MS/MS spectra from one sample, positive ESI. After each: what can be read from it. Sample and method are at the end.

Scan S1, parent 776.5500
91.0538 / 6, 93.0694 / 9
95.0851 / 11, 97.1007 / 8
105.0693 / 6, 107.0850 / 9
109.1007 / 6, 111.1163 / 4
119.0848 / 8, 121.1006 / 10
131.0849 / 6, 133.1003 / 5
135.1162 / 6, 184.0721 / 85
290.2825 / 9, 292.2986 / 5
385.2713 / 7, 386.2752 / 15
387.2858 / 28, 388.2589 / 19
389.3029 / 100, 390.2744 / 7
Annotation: Best ion formula, uncertain: C45H79NO7P+. This scan alone may not settle the call. (p = 0.60). Observed at 3178 s.
Annotated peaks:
91.0538 = C7H7+
93.0694 = C7H9+
95.0851 = C7H11+
97.1007 = C7H13+
105.0693 = C8H9+
107.0850 = C8H11+
109.1007 = C8H13+
111.1163 = C8H15+
119.0848 = C9H11+
121.1006 = C9H13+
131.0849 = C10H11+
133.1003 = C10H13+
135.1162 = C10H15+
184.0721 = C5H15NO4P+
290.2825 = C20H36N+
292.2986 = C20H38N+
387.2858 = C25H39O3+
388.2589 = C20H39NO4P+
389.3029 = C25H41O3+
390.2744 = C20H41NO4P+

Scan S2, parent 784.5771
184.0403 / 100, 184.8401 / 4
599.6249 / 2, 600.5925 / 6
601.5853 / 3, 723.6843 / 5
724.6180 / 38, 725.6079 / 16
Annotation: Best ion formula, uncertain: C44H83NO8P+. This scan alone may not settle the call. Observed at 3183 s.

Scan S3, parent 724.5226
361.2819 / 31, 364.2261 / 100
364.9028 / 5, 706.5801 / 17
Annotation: Likely the lipid PE 36:3 (C41H76NO8P, [M+H-H2O]+). (p = 0.72). Observed at 3199 s.
Annotated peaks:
364.2261 = C24H30NO2+

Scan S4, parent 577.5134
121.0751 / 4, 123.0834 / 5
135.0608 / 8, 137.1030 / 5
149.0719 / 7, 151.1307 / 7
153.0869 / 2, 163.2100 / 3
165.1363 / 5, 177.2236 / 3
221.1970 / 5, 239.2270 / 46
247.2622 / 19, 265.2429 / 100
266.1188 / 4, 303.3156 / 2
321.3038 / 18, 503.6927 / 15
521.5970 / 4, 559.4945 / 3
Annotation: The ion is C37H69O4+. This scan alone may not settle the call. Observed at 3225 s.

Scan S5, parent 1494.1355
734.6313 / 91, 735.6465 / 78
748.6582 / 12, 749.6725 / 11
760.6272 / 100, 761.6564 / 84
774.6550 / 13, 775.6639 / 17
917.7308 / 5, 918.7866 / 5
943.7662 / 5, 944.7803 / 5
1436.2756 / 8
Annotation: Best ion formula, uncertain: C80H164N2NaO16P2+. Another ion of the same compound would help confirm this. Some main peaks are unassigned, so the spectrum may be mixed. Observed at 3231 s.

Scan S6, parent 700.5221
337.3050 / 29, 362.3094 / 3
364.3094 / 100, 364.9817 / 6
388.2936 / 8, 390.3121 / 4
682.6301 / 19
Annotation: The ion is C39H75NO7P+. Class: Glycerophospholipids. This scan alone may not settle the call. (p = 0.97). Observed at 3244 s.
Annotated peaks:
388.2936 = C21H43NO3P+

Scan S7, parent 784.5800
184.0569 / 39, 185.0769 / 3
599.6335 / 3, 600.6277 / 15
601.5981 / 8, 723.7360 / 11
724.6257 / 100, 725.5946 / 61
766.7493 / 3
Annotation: Best ion formula, uncertain: C44H83NO8P+. Observed at 3246 s.

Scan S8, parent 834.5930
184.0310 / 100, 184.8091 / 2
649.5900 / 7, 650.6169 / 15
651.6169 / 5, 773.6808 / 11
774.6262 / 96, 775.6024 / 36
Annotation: Likely the lipid PC 40:6 (C48H84NO8P, [M+H]+). Observed at 3250 s.

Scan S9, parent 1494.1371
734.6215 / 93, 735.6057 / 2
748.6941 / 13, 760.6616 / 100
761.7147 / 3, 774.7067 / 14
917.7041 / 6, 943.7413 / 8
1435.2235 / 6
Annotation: Best ion formula, uncertain: C80H164N2NaO16P2+. Another ion of the same compound would help confirm this. Some main peaks are unassigned, so the spectrum may be mixed. Observed at 3258 s.

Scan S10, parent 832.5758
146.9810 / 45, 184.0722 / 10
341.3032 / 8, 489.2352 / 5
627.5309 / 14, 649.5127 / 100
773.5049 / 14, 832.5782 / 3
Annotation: Tentatively the lipid PC 38:4 (C46H84NO8P, [M+Na]+). (p = 0.50). Observed at 3268 s.
Annotated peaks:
146.9810 = C2H5NaO4P+
341.3032 = C21H41O3+
489.2352 = C25H39NaO6P+
773.5049 = C43H75NaO8P+ (C3H9N lost)
832.5782 = precursor

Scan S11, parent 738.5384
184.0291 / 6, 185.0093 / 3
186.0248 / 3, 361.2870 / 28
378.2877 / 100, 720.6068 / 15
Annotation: Best ion formula, uncertain: C42H77NO7P+. Class: Glycerophospholipids. This scan alone may not settle the call. (p = 0.87). Observed at 3273 s.
Annotated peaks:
361.2870 = C27H37+

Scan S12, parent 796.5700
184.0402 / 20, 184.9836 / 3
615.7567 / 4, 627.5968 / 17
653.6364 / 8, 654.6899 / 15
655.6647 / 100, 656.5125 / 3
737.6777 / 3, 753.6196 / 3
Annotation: Best ion formula, uncertain: C45H81NO8P+. What was isolated is the M+2 isotope of that ion. Observed at 3280 s.

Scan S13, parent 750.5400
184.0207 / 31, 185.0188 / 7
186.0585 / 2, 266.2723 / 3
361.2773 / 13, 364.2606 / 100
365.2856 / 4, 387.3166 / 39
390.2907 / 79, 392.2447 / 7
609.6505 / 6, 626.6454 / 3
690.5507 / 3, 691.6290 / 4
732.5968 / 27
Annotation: Best ion formula, uncertain: C43H77NO7P+. (p = 0.73). Observed at 3290 s.

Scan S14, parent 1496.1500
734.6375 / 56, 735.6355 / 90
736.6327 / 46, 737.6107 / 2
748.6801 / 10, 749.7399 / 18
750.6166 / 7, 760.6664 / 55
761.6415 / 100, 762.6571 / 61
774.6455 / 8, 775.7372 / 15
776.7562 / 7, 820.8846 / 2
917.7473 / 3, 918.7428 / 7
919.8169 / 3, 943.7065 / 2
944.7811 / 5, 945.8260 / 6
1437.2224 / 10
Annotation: Best ion formula, uncertain: C82H165N2O16P2+. Another ion of the same compound would help confirm this. Some main peaks are unassigned, so the spectrum may be mixed. Observed at 3292 s.

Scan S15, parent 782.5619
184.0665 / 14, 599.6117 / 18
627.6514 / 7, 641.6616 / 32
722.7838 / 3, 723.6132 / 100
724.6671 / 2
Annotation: The ion is C42H82NNaO8P+. This scan alone may not settle the call. Some main peaks are unassigned, so the spectrum may be mixed. Observed at 3304 s.

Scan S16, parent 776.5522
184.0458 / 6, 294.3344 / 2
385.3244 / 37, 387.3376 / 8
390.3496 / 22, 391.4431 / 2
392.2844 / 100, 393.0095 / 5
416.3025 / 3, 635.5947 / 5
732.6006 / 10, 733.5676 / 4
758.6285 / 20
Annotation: Best ion formula, uncertain: C45H79NO7P+. This scan alone may not settle the call. Observed at 3309 s.

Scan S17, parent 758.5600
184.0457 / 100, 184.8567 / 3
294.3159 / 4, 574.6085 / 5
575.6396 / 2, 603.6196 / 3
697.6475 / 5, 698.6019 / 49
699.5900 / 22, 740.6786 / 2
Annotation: Best ion formula, uncertain: C40H82NNaO8P+. Another ion of the same compound would help confirm this. Observed at 3311 s.

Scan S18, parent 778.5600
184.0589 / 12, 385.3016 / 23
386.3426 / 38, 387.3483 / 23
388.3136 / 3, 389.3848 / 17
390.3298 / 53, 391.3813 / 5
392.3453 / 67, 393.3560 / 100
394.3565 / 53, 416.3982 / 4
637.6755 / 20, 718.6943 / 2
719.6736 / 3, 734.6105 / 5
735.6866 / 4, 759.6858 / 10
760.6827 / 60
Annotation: Best ion formula, uncertain: C45H79NO7P+. What was isolated is the M+2 isotope of that ion. Observed at 3316 s.

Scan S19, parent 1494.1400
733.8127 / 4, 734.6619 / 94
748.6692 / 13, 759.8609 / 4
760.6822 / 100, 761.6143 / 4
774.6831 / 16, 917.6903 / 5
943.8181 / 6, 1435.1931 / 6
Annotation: Best ion formula, uncertain: C80H164N2NaO16P2+. Another ion of the same compound would help confirm this. Some main peaks are unassigned, so the spectrum may be mixed. Observed at 3324 s.

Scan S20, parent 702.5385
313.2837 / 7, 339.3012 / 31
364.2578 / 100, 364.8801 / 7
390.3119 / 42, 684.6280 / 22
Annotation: Ion C39H77NO7P+, likely [M+H]+ of C39H76NO7P; structure open. Class: Glycerophospholipids. (p = 0.81). Observed at 3338 s.
Annotated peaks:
339.3012 = C25H39+
364.2578 = C18H39NO4P+
390.3119 = C21H45NO3P+

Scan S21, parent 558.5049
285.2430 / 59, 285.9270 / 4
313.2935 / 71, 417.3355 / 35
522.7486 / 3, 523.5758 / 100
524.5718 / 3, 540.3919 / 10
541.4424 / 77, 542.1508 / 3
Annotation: Best ion formula, uncertain: C33H68NO5+. Some main peaks are unassigned, so the spectrum may be mixed. Observed at 3338 s.

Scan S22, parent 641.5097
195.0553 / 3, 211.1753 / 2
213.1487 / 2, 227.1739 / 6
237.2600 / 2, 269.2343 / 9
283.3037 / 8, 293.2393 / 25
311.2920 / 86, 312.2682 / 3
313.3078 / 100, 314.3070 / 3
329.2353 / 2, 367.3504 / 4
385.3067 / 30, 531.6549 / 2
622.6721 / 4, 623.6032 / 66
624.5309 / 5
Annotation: Best ion formula, uncertain: C41H69O5+. Observed at 3340 s.
Annotated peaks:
311.2920 = C20H39O2+
313.3078 = C20H41O2+
385.3067 = C26H41O2+

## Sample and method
Species: Mus musculus
Acquired on: LTQ Orbitrap Velos
Preparation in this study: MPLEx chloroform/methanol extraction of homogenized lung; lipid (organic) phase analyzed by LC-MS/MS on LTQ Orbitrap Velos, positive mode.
Sample metadata: method: lipidomics LC-MS/MS positive mode, LTQ Orbitrap Velos; time: 7 days; material: lung
Title: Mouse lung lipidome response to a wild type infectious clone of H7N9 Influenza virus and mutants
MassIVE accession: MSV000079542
